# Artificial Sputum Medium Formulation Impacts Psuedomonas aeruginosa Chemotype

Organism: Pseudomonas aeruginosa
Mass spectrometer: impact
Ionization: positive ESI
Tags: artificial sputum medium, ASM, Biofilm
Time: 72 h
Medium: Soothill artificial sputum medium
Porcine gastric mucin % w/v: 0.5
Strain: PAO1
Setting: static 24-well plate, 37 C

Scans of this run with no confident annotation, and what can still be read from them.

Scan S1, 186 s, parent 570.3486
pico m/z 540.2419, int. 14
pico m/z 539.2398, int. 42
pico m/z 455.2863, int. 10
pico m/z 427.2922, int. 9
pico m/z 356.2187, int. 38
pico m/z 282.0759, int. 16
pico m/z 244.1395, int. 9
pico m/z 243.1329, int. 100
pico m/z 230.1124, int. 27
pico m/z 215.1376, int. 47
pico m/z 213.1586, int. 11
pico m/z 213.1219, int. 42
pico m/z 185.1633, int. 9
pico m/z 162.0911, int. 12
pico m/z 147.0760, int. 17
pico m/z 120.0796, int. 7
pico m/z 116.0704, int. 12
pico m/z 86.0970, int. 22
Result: Small ions: 116.0704 C5H10NO2+, 86.0970 C5H12N+. Possible markers: 86.0970 (leucine or isoleucine immonium). No confident formula. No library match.

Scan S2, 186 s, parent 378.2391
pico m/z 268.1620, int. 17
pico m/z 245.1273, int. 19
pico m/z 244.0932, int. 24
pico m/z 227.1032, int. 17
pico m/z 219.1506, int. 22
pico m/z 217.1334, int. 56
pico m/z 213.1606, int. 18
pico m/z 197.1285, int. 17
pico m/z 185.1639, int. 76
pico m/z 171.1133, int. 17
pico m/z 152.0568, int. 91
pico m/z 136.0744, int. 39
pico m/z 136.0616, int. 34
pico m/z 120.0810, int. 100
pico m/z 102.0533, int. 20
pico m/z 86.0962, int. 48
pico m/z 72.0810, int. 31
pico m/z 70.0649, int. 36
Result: C20H32N3O4+; most likely C20H31N3O4 as [M+H]+. No structure assigned. A better scan would help confirm this. Confidence 0.72.
Candidates for C20H31N3O4 [M+H]+, with the chance of each: 9% Leu-Val-Phe, CC(C)CC(N)C(=O)NC(C(=O)NC(Cc1ccccc1)C(=O)O)C(C)C | 6% Val-Leu-Phe, CC(C)CC(NC(=O)C(N)C(C)C)C(=O)NC(Cc1ccccc1)C(=O)O | 3% Leu-Phe-Val, CC(C)CC(N)C(=O)NC(Cc1ccccc1)C(=O)NC(C(=O)O)C(C)C | 3% Val-Ile-Phe, CCC(C)C(NC(=O)C(N)C(C)C)C(=O)NC(Cc1ccccc1)C(=O)O | 79% not listed
Peak assignments: 70.0649 C4H8N+ | 72.0810 C4H10N+ | 86.0962 C5H12N+ | 120.0810 C8H10N+ | 136.0744 C8H10NO+ | 152.0568 C7H8N2O2+• | 171.1133 C8H15N2O2+ | 185.1639 C10H21N2O+ | 197.1285 C10H17N2O2+ | 213.1606 C11H21N2O2+ | 217.1334 C13H17N2O+ | 227.1032 C10H15N2O4+ | 245.1273 C14H17N2O2+

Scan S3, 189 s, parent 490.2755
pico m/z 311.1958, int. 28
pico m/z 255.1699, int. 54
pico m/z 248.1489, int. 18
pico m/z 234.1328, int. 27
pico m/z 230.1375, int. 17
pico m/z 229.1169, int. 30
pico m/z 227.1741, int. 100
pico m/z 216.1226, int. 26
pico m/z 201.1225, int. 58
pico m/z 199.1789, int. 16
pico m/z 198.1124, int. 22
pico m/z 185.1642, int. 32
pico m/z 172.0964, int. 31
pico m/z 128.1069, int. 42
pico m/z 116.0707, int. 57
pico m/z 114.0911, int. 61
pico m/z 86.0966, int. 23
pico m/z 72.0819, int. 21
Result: C22H40N3O9+; most likely C22H39N3O9 as [M+H]+. No structure assigned. A better scan would help confirm this. Confidence 0.84.
Peak assignments: 86.0966 C5H12N+ | 114.0911 C6H12NO+ | 116.0707 C5H10NO2+ | 128.1069 C7H14NO+ | 172.0964 C8H14NO3+ | 185.1642 C10H21N2O+ | 198.1124 C10H16NO3+ | 199.1789 C11H23N2O+ | 201.1225 C9H17N2O3+ | 216.1226 C10H18NO4+ | 227.1741 C12H23N2O2+ | 229.1169 C10H17N2O4+ | 230.1375 C11H20NO4+ | 234.1328 C10H20NO5+ | 248.1489 C11H22NO5+ | 255.1699 C13H23N2O3+ | 311.1958 C16H27N2O4+

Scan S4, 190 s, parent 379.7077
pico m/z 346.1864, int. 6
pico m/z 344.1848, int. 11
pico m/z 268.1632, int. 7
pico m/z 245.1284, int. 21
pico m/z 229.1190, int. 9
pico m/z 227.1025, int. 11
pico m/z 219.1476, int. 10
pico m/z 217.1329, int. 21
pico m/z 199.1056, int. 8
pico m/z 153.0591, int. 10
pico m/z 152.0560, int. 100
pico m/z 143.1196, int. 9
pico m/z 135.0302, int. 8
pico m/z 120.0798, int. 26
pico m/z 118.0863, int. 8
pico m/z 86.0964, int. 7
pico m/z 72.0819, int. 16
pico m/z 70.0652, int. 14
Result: Small ions: 120.0798 C8H10N+, 118.0863 C5H12NO2+, 86.0964 C5H12N+, 70.0652 C4H8N+. Possible markers: 120.0798 (phenylalanine immonium). No confident formula. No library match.

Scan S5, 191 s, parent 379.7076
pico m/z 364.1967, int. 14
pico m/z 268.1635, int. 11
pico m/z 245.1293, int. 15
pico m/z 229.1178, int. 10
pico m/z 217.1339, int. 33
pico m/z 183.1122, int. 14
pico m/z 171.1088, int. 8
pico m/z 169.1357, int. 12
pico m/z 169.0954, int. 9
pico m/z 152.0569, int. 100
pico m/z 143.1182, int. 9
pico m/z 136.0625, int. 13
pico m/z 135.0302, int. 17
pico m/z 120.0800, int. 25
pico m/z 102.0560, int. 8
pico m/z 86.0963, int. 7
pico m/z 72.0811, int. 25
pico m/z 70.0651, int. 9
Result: Small ions: 143.1182 C7H15N2O+, 120.0800 C8H10N+, 86.0963 C5H12N+, 72.0811 C4H10N+, 70.0651 C4H8N+. Possible markers: 120.0800 (phenylalanine immonium). No confident formula. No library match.

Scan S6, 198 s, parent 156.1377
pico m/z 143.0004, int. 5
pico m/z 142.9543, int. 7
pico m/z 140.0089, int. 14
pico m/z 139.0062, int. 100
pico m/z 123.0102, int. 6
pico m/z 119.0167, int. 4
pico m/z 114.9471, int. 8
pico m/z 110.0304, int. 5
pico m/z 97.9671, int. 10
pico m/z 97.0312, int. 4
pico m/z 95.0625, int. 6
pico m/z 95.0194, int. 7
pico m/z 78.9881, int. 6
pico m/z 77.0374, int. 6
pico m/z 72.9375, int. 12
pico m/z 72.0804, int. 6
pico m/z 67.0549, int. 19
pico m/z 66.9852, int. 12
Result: Best ion formula, uncertain: C9H18NO+. A better scan would help confirm this. Much of the strong signal is not assigned to this ion.

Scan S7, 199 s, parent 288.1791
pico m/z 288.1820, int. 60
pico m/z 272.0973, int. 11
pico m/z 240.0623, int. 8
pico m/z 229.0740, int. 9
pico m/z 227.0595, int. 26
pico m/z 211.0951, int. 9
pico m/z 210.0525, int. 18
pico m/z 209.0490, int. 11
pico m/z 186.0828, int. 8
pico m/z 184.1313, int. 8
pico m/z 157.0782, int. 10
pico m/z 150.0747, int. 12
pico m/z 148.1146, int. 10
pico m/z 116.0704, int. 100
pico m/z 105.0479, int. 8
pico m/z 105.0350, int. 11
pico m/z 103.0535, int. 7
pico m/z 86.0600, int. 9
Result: Small ions: 116.0704 C5H10NO2+, 103.0535 C8H7+, 86.0600 C4H8NO+. Ranked ion formulas (unconfirmed): C14H26NO5+ 0.12. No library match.

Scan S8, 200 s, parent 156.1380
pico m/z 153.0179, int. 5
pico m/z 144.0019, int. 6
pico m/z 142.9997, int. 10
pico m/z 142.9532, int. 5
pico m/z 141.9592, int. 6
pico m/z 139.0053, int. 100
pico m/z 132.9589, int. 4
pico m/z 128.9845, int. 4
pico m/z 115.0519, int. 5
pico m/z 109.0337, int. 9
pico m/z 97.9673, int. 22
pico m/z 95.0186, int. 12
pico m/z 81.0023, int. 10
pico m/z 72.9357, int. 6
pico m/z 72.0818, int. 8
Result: Best ion formula, uncertain: C9H18NO+. Much of the strong signal is not assigned to this ion.

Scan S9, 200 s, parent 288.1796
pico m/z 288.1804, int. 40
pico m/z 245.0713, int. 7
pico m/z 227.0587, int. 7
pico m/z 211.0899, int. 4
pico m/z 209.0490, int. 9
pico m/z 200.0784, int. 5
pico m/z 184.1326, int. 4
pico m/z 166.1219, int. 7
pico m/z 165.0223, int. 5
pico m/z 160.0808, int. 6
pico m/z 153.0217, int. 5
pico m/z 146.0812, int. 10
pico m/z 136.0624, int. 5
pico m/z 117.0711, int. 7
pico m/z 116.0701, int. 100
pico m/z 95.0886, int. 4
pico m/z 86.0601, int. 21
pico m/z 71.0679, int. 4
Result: C14H26NO5+; most likely C14H25NO5 as [M+H]+. No structure assigned. Confidence 0.82.
Peak assignments: 86.0601 C4H8NO+ | 116.0701 C5H10NO2+ | 146.0812 C6H12NO3+ | 166.1219 C10H16NO+ | 184.1326 C10H18NO2+ | 288.1804 precursor

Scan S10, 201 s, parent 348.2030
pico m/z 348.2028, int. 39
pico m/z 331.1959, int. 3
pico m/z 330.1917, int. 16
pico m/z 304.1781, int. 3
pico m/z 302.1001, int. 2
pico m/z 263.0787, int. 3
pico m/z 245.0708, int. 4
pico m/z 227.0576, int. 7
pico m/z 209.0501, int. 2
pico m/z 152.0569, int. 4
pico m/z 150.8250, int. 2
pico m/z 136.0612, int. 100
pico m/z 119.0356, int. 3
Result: C17H26N5O3+; most likely C17H25N5O3 as [M+H]+. No structure assigned. Confidence 0.76.
Candidates for C17H25N5O3 [M+H]+, with the chance of each: 16% O=C(O)CCCCCCCCCCC(=O)Nc1ncnc2nc[nH]c12 (in silico) | 84% not listed
Peak assignments: 136.0612 C5H6N5+ | 330.1917 C17H24N5O2+ (loss of H2O) | 348.2028 precursor

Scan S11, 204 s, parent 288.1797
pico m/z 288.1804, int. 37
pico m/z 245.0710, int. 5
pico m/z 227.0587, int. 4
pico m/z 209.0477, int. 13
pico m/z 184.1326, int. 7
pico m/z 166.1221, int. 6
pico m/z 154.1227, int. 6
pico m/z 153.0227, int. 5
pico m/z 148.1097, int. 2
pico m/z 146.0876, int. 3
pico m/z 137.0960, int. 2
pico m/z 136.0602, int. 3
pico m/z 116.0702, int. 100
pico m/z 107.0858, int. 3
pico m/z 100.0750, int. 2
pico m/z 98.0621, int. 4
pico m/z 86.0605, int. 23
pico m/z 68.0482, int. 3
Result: Best ion formula, uncertain: C14H26NO5+. Confidence 0.65.
Peak assignments: 86.0605 C4H8NO+ | 116.0702 C5H10NO2+ | 154.1227 C9H16NO+ | 166.1221 C10H16NO+ | 184.1326 C10H18NO2+ | 288.1804 precursor

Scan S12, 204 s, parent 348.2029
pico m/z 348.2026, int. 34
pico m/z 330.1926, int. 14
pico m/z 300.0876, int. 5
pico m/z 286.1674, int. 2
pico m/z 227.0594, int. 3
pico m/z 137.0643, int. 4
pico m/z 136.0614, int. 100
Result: C17H26N5O3+; most likely C17H25N5O3 as [M+H]+. No structure assigned. Confidence 0.78.
Candidates for C17H25N5O3 [M+H]+, with the chance of each: 16% O=C(O)CCCCCCCCCCC(=O)Nc1ncnc2nc[nH]c12 (in silico) | 84% not listed
Peak assignments: 136.0614 C5H6N5+ | 330.1926 C17H24N5O2+ (loss of H2O) | 348.2026 precursor

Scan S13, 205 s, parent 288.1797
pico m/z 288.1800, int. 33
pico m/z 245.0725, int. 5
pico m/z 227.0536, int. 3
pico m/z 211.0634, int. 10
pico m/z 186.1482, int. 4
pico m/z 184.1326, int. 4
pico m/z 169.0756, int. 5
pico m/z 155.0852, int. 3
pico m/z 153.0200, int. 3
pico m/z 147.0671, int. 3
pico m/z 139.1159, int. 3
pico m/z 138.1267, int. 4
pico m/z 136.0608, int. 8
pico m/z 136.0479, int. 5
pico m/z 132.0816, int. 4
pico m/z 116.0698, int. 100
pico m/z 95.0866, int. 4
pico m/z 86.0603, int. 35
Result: C14H26NO5+; most likely C14H25NO5 as [M+H]+. No structure assigned. Confidence 0.80.
Peak assignments: 86.0603 C4H8NO+ | 116.0698 C5H10NO2+ | 136.0608 C4H10NO4+ | 138.1267 C9H16N+ | 288.1800 precursor

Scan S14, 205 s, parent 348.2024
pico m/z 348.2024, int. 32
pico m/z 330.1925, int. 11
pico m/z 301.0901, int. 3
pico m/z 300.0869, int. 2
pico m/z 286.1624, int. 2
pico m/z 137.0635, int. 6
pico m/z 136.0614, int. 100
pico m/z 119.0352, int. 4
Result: C17H26N5O3+; most likely C17H25N5O3 as [M+H]+. No structure assigned. Confidence 0.78.
Candidates for C17H25N5O3 [M+H]+, with the chance of each: 16% O=C(O)CCCCCCCCCCC(=O)Nc1ncnc2nc[nH]c12 (in silico) | 84% not listed
Peak assignments: 136.0614 C5H6N5+ | 330.1925 C17H24N5O2+ (loss of H2O) | 348.2024 precursor

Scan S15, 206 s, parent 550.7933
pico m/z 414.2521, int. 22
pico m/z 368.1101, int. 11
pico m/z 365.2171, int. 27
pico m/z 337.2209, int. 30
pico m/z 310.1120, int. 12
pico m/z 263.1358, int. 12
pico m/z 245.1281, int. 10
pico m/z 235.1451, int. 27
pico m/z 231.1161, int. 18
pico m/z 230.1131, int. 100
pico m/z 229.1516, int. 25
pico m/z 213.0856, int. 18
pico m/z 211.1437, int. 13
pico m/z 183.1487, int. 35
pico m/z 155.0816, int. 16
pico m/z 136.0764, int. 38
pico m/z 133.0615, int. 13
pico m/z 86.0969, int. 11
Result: Small ions: 86.0969 C5H12N+. No confident formula. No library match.

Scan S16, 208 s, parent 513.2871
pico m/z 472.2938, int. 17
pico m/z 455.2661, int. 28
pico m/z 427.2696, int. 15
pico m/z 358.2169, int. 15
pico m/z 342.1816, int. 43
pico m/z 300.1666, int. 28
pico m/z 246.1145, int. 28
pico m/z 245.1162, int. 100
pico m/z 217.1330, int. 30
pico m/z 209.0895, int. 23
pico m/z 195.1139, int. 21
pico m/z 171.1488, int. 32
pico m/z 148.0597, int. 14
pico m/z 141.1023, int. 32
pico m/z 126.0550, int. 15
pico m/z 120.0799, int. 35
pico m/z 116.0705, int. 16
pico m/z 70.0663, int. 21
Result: Small ions: 141.1023 C7H13N2O+, 126.0550 C6H8NO2+, 120.0799 C8H10N+, 116.0705 C5H10NO2+. Possible markers: 120.0799 (phenylalanine immonium). No confident formula. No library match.

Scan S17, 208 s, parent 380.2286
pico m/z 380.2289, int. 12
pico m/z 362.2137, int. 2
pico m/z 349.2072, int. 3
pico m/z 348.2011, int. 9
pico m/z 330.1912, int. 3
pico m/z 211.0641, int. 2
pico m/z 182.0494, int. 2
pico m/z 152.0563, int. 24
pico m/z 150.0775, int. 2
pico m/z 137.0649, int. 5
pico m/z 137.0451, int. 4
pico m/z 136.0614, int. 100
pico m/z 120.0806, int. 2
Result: No confident formula. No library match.

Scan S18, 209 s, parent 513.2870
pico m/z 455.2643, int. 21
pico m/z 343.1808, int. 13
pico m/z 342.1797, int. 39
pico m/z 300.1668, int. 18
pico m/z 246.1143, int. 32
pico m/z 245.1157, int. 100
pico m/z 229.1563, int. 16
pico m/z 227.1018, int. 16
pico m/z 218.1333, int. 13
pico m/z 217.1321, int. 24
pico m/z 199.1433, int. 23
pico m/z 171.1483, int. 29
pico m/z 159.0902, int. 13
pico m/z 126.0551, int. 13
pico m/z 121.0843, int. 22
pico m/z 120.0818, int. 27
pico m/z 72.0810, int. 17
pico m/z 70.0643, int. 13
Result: Small ions: 126.0551 C6H8NO2+, 72.0810 C4H10N+, 70.0643 C4H8N+. No confident formula. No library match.

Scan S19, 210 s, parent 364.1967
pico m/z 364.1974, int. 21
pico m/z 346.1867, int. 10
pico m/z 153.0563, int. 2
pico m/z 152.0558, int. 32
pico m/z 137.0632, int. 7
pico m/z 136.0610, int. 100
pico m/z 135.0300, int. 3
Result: C17H26N5O4+; most likely C17H25N5O4 as [M+H]+. No structure assigned. Confidence 0.72.
Peak assignments: 152.0558 C5H6N5O+ | 346.1867 C17H24N5O3+ (loss of H2O) | 364.1974 precursor

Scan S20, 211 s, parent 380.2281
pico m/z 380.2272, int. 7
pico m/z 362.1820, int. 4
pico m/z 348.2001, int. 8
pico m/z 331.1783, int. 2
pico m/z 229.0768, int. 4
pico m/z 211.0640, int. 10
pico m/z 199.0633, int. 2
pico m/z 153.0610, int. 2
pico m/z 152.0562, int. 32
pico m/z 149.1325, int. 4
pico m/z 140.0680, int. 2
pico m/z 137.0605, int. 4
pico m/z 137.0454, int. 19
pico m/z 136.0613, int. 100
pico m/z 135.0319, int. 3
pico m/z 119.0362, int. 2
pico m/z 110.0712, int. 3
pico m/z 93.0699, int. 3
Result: No confident formula. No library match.

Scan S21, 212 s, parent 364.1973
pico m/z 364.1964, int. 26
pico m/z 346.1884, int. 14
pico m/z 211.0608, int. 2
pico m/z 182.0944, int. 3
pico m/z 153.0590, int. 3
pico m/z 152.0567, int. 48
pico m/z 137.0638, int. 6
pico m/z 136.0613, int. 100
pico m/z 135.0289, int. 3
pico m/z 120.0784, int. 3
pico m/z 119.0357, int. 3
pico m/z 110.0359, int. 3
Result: C17H26N5O4+; most likely C17H25N5O4 as [M+H]+. No structure assigned. Confidence 0.72.
Peak assignments: 136.0613 C5H6N5+ | 152.0567 C5H6N5O+ | 346.1884 C17H24N5O3+ (loss of H2O) | 364.1964 precursor

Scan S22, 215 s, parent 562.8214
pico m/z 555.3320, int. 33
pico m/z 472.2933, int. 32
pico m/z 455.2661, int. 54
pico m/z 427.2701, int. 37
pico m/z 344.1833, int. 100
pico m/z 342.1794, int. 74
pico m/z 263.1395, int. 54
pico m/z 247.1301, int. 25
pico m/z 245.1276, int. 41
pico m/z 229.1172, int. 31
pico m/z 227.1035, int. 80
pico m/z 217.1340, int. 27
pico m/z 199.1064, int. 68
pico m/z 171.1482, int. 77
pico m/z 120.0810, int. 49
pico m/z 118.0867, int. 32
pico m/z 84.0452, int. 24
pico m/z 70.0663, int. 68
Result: Small ions: 120.0810 C8H10N+, 118.0867 C5H12NO2+, 84.0452 C4H6NO+. Possible markers: 120.0810 (phenylalanine immonium), 84.0452 (glutamate or glutamine fragment). No confident formula. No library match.

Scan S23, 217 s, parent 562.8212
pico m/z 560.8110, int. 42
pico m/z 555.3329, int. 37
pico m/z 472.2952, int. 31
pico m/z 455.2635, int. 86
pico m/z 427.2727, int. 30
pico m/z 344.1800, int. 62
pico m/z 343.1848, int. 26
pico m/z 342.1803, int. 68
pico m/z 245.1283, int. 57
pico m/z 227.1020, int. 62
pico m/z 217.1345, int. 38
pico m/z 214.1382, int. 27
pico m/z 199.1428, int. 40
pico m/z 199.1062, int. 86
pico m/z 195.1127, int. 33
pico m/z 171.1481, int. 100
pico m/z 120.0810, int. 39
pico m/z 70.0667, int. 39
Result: Small ions: 120.0810 C8H10N+. Possible markers: 120.0810 (phenylalanine immonium). No confident formula. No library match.

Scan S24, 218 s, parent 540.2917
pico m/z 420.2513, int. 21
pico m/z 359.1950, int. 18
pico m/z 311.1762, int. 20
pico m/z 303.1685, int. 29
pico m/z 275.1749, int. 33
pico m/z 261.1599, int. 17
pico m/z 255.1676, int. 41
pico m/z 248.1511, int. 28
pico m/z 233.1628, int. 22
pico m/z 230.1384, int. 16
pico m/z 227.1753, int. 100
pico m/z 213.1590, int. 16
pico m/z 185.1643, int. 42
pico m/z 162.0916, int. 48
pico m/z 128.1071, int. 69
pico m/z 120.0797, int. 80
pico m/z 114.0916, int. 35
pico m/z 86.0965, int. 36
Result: Small ions: 128.1071 C7H14NO+, 120.0797 C8H10N+, 114.0916 C6H12NO+, 86.0965 C5H12N+. Possible markers: 120.0797 (phenylalanine immonium), 86.0965 (leucine or isoleucine immonium). No confident formula. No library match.

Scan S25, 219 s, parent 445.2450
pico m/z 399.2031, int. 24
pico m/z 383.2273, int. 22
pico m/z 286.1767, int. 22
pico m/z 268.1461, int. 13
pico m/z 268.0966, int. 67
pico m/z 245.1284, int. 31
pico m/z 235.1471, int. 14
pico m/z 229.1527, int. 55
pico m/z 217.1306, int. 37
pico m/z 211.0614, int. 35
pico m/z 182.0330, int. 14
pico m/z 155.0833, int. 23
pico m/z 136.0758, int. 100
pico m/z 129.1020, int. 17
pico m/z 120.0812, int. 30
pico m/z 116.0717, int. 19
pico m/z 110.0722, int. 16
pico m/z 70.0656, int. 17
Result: Mass differences fit C2H6O to 399.2031. Small ions: 136.0758 C8H10NO+, 120.0812 C8H10N+, 70.0656 C4H8N+. Possible markers: 136.0758 (tyrosine immonium), 120.0812 (phenylalanine immonium), 70.0656 (proline immonium). No confident formula. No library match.
